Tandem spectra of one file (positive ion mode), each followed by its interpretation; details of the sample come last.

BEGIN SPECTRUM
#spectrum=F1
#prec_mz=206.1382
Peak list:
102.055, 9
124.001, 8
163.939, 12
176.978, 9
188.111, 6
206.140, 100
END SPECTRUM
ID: Best ion formula, uncertain: C9H20NO4+. RT 2.3 min.

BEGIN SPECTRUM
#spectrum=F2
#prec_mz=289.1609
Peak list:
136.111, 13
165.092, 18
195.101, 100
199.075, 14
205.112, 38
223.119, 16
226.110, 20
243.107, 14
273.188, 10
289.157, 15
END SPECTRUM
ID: Ion formula C10H21N6O4+; adduct and structure open. A better scan would help confirm this. RT 2.3 min.

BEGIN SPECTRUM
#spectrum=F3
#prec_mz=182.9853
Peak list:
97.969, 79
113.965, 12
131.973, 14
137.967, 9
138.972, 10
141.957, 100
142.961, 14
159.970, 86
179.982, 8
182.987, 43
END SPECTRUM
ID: Likely inorganic or metal-containing ion. RT 2.5 min.

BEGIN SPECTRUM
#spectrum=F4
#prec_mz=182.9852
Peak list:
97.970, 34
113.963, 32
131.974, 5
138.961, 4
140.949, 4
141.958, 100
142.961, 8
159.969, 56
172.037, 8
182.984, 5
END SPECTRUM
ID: Likely inorganic or metal-containing ion. RT 2.5 min.

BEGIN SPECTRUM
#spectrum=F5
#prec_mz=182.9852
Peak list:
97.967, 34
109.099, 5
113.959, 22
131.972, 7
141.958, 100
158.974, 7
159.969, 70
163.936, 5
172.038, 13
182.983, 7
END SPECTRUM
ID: Likely inorganic or metal-containing ion. RT 2.5 min.

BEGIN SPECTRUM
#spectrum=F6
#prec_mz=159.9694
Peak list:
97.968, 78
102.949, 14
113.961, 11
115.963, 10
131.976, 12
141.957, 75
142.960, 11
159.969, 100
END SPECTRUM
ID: Likely inorganic or metal-containing ion. RT 2.6 min.

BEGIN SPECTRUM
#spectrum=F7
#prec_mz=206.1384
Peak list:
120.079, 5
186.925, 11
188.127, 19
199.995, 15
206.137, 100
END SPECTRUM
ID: Ion C9H20NO4+, likely [M+H]+ of C9H19NO4; structure open. RT 2.7 min.

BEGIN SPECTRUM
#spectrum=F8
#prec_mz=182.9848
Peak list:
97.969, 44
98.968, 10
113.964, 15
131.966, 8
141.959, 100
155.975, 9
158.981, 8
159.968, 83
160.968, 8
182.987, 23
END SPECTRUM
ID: Likely inorganic or metal-containing ion. RT 2.7 min.

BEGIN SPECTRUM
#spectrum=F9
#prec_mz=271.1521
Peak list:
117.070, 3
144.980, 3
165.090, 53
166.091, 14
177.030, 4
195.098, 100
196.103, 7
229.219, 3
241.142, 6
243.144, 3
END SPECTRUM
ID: Best ion formula, uncertain: C10H19N6O3+. This ion alone may not settle the call. RT 2.8 min.
Peak assignments: 165.090: C8H11N3O+•; 195.098: C7H11N6O+ (C3H8O2 lost); 241.142: C9H17N6O2+ (CH2O lost)

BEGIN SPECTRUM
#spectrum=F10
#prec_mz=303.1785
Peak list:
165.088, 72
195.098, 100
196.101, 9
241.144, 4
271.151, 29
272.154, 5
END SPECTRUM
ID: Ion formula C11H23N6O4+; adduct and structure open. RT 2.8 min.
Peak assignments: 271.151: C10H19N6O3+ (CH4O lost)

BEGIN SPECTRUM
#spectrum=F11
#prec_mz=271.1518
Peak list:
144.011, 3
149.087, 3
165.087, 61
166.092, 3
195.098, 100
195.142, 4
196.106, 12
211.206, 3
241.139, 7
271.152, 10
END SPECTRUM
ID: Best ion formula, uncertain: C10H19N6O3+. This ion alone may not settle the call. RT 2.8 min.
Peak assignments: 195.098: C7H11N6O+ (C3H8O2 lost); 196.106: C7H12N6O+•; 241.139: C9H17N6O2+ (CH2O lost); 271.152: precursor

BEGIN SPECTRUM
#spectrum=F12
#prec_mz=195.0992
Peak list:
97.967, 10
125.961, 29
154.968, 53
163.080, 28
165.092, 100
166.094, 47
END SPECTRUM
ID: Best ion formula, uncertain: C9H16NaO3+. A better scan would help confirm this. RT 2.8 min.

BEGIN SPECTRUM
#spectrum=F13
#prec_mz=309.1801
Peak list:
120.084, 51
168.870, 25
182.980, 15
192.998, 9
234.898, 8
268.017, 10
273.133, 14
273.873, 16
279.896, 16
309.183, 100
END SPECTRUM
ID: Ion formula C16H25N2O4+; adduct and structure open. A better scan would help confirm this. Some main peaks are unassigned, so the spectrum may be mixed. RT 2.9 min.

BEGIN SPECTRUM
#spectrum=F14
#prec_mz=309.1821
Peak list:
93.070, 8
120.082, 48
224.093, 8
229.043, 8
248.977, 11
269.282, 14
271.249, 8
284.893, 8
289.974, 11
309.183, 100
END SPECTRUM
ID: Best ion formula, uncertain: C16H25N2O4+. RT 2.9 min.

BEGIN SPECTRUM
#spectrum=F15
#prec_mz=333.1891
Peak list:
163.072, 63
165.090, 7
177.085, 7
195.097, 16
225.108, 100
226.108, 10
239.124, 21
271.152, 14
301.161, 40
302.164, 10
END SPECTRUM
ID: Ion C12H25N6O5+, likely [M+H]+ of C12H24N6O5; structure open. RT 3.0 min.
Peak assignments: 195.097: C6H15N2O5+ (C6H10N4 lost); 239.124: C9H15N6O2+ (C3H10O3 lost); 301.161: C11H21N6O4+ (CH4O lost)
Chance of each structure for C12H24N6O5 [M+H]+: COCN(COC)c1nc(NCO)nc(N(COC)COC)n1: 0.47; COCNc1nc(N(CO)COC)nc(N(COC)COC)n1: 0.30; none of these: 0.23

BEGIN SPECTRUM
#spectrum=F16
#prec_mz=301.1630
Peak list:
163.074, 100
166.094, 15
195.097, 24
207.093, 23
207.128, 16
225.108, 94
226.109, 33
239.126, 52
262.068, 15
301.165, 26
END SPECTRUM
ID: Ion C11H21N6O4+, likely [M+H]+ of C11H20N6O4; structure open. A better scan would help confirm this. RT 3.0 min.
Peak assignments: 163.074: C6H7N6+ (C5H14O4 lost); 225.108: C8H13N6O2+ (C3H8O2 lost); 301.165: precursor
Chance of each structure for C11H20N6O4 [M+H]+: COCNc1nc(NC(C)=O)nc(N(COC)COC)n1: 0.07; COCNc1nc(N(C)COC)nc(N(C=O)COC)n1: 0.05; none of these: 0.88

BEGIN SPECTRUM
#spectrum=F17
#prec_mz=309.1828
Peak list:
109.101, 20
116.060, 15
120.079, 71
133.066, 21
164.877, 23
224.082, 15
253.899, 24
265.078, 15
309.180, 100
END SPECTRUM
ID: Tentatively Bestatin, CC(C)CC(NC(=O)C(O)C(N)Cc1ccccc1)C(=O)O or a related isomer (C16H24N2O4, [M+H]+). RT 3.0 min.

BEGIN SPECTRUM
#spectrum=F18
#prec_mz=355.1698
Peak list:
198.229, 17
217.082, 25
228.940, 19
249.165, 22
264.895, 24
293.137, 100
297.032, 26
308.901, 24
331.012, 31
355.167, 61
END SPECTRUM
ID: Best ion formula, uncertain: C12H24N6NaO5+. This ion alone may not settle the call. RT 3.0 min.

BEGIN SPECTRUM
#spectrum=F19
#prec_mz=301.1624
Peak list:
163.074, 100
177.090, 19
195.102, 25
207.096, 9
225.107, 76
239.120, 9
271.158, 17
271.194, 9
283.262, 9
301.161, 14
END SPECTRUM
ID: Ion C11H21N6O4+, likely [M+H]+ of C11H20N6O4; structure open. A better scan would help confirm this. RT 3.0 min.
Peak assignments: 177.090: C9H11N3O+•; 301.161: precursor
Chance of each structure for C11H20N6O4 [M+H]+: COCNc1nc(NC(C)=O)nc(N(COC)COC)n1: 0.07; COCNc1nc(N(C)COC)nc(N(C=O)COC)n1: 0.05; none of these: 0.88

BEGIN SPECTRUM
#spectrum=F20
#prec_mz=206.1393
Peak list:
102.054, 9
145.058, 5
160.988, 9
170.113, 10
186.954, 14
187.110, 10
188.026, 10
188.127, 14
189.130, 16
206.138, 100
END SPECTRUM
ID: Best ion formula, uncertain: C9H20NO4+. RT 3.0 min.

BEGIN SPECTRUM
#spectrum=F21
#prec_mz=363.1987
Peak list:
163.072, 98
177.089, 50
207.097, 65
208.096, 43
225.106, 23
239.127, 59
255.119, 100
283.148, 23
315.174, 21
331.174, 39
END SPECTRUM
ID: Ion C13H27N6O6+, likely [M+H]+ of C13H26N6O6; structure open. A better scan would help confirm this. RT 3.0 min.
Peak assignments: 177.089: C7H9N6+ (C6H18O6 lost); 207.097: C7H15N2O5+ (C6H12N4O lost); 239.127: C11H17N3O3+•; 255.119: C11H17N3O4+•; 331.174: C12H23N6O5+ (CH4O lost)
Chance of each structure for C13H26N6O6 [M+H]+: COCN(CO)c1nc(N(CO)COC)nc(N(COC)COC)n1: 0.42; COCN(COC)c1nc(N(CO)CO)nc(N(COC)COC)n1: 0.08; COCN(CO)c1nc(N(COC)COC)nc(N(CO)C(C)O)n1: 0.03; none of these: 0.47

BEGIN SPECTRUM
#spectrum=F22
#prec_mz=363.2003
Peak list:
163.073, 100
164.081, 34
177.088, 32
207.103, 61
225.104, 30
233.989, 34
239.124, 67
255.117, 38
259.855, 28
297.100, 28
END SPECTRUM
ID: Ion C13H27N6O6+, likely [M+H]+ of C13H26N6O6; structure open. Class: Organonitrogen compounds. A better scan would help confirm this. RT 3.1 min.
Peak assignments: 163.073: C6H7N6+; 164.081: C8H10N3O+ (C5H17N3O5 lost); 177.088: C7H9N6+ (C6H18O6 lost); 239.124: C8H19N2O6+ (C5H8N4 lost)
Chance of each structure for C13H26N6O6 [M+H]+: COCN(CO)c1nc(N(CO)COC)nc(N(COC)COC)n1: 0.38; COCN(COC)c1nc(N(CO)CO)nc(N(COC)COC)n1: 0.07; COCN(CO)c1nc(N(COC)COC)nc(N(CO)C(C)O)n1: 0.03; none of these: 0.52

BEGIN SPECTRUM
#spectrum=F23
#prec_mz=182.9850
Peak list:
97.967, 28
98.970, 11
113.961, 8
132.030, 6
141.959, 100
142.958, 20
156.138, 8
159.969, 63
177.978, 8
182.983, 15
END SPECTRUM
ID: Likely inorganic or metal-containing ion. RT 3.1 min.

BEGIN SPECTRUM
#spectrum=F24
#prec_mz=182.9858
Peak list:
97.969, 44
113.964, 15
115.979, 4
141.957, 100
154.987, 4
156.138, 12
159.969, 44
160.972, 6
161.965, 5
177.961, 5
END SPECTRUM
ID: Likely inorganic or metal-containing ion. RT 3.1 min.

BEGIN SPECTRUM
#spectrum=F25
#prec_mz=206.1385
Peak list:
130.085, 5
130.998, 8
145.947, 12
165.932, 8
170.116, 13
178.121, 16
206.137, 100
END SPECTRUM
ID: Best ion formula, uncertain: C9H20NO4+. A better scan would help confirm this. RT 3.1 min.

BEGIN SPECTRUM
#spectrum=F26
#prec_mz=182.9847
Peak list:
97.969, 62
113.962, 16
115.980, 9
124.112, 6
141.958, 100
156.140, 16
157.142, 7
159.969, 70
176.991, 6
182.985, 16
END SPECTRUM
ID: Likely inorganic or metal-containing ion. RT 3.1 min.

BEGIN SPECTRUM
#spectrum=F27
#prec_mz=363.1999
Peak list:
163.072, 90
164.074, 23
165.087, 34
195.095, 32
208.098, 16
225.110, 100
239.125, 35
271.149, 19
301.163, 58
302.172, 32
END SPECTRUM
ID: Ion C13H27N6O6+, likely [M+H]+ of C13H26N6O6; structure open. RT 3.2 min.
Peak assignments: 225.110: C10H15N3O3+•; 239.125: C11H17N3O3+•
Chance of each structure for C13H26N6O6 [M+H]+: COCN(CO)c1nc(N(CO)COC)nc(N(COC)COC)n1: 0.51; COCN(COC)c1nc(N(CO)CO)nc(N(COC)COC)n1: 0.08; none of these: 0.41

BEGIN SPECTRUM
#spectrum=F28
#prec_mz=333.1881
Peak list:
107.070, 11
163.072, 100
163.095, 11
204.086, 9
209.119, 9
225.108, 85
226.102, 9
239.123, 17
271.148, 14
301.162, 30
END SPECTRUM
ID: Tentatively COCN(COC)c1nc(NCO)nc(N(COC)COC)n1 or a related isomer (C12H24N6O5, [M+H]+). A better scan would help confirm this. RT 3.2 min.
Peak assignments: 107.070: C4H11O3+; 204.086: C8H14NO5+ (C4H11N5 lost); 301.162: C11H21N6O4+ (CH4O lost)
Chance of each structure for C12H24N6O5 [M+H]+: COCN(COC)c1nc(NCO)nc(N(COC)COC)n1: 0.19; COCNc1nc(N(CO)COC)nc(N(COC)COC)n1: 0.12; COCN(C)c1nc(N(CO)COC)nc(N(CO)COC)n1: 0.04; none of these: 0.65

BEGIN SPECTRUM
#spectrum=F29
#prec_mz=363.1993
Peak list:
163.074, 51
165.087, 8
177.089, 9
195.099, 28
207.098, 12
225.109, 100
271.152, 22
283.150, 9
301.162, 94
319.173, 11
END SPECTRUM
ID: [M+H]+ of C13H26N6O6; best candidate, uncertain: COCN(CO)c1nc(N(CO)COC)nc(N(COC)COC)n1. RT 3.2 min.
Peak assignments: 195.099: C7H11N6O+ (C6H16O5 lost); 207.098: C7H15N2O5+ (C6H12N4O lost); 225.109: C7H17N2O6+ (C6H10N4 lost); 271.152: C10H19N6O3+ (C3H8O3 lost); 283.150: C11H19N6O3+ (C2H8O3 lost); 301.162: C11H21N6O4+ (C2H6O2 lost); 319.173: C11H23N6O5+ (C2H4O lost)
Chance of each structure for C13H26N6O6 [M+H]+: COCN(CO)c1nc(N(CO)COC)nc(N(COC)COC)n1: 0.50; COCN(COC)c1nc(N(CO)CO)nc(N(COC)COC)n1: 0.08; none of these: 0.42

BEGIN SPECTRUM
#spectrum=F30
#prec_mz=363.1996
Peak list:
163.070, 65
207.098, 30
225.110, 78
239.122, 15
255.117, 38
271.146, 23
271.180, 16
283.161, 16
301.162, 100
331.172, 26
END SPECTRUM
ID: Best ion formula, uncertain: C13H27N6O6+. RT 3.2 min.
Peak assignments: 207.098: C7H15N2O5+ (C6H12N4O lost); 283.161: C9H23N4O6+ (C4H4N2 lost); 301.162: C11H21N6O4+ (C2H6O2 lost); 331.172: C12H23N6O5+ (CH4O lost)
Chance of each structure for C13H26N6O6 [M+H]+: COCN(COC)c1nc(N(CO)CO)nc(N(COC)COC)n1: 0.29; COCN(CO)c1nc(N(COC)COC)nc(N(CO)C(C)O)n1: 0.09; COC(C)(C)N(c1nc(N(CO)CO)nc(N(CO)CO)n1)C(C)O: 0.05; none of these: 0.57

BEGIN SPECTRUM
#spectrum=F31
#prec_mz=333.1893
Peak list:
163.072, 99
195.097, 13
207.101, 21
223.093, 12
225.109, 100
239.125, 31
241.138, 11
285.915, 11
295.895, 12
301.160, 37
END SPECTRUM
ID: Ion formula C12H25N6O5+; adduct and structure open. RT 3.2 min.
Peak assignments: 195.097: C6H15N2O5+ (C6H10N4 lost); 207.101: C10H13N3O2+•; 239.125: C9H15N6O2+ (C3H10O3 lost); 301.160: C11H21N6O4+ (CH4O lost)

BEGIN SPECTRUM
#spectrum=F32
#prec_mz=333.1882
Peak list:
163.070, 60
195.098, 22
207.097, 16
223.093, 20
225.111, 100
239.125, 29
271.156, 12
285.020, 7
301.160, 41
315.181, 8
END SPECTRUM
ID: Tentatively COCN(COC)c1nc(NCO)nc(N(COC)COC)n1 or a related isomer (C12H24N6O5, [M+H]+). RT 3.2 min.
Peak assignments: 163.070: C5H11N2O4+ (C7H14N4O lost); 195.098: C6H15N2O5+ (C6H10N4 lost); 207.097: C7H15N2O5+ (C5H10N4 lost); 225.111: C10H15N3O3+•; 239.125: C9H15N6O2+ (C3H10O3 lost); 301.160: C11H21N6O4+ (CH4O lost)
Chance of each structure for C12H24N6O5 [M+H]+: COCN(COC)c1nc(NCO)nc(N(COC)COC)n1: 0.21; COCNc1nc(N(CO)COC)nc(N(COC)COC)n1: 0.13; COCN(C)c1nc(N(CO)COC)nc(N(CO)COC)n1: 0.05; none of these: 0.61

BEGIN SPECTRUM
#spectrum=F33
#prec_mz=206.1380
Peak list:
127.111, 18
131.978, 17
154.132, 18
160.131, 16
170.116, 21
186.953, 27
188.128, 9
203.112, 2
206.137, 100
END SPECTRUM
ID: Neutral losses: H2O to 188.128, 2 H2O to 170.116. No confident formula. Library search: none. RT 3.2 min.

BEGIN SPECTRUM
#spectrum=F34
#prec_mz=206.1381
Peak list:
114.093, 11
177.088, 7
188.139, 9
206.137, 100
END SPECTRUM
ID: Ion formula C9H20NO4+; adduct and structure open. A better scan would help confirm this. RT 3.3 min.

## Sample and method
Sample origin: Homo sapiens
MS platform: maXis
Study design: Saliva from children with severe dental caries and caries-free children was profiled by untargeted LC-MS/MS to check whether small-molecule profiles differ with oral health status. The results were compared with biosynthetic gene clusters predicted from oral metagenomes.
Run details: clinical group: severe dental caries; dentition stage: Mixed; extract: methanol-water (4:1); method: C18 reverse phase, ESI positive, maXis; material: saliva
Study: Children Saliva
